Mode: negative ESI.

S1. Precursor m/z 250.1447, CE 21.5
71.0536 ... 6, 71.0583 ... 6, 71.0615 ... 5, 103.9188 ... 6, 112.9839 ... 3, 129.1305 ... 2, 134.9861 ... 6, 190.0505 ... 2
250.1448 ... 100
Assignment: Likely inorganic or metal-containing ion. A better scan would help confirm this. RT = 588 s

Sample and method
Organism: Solanum lycopersicum
Acquired on: Thermo Q Exactive Plus Orbitrap
Material: roots
Strain: Moneymaker
Treatment: control (no waterlogging)
Method: C30 reversed phase, negative mode
Extract: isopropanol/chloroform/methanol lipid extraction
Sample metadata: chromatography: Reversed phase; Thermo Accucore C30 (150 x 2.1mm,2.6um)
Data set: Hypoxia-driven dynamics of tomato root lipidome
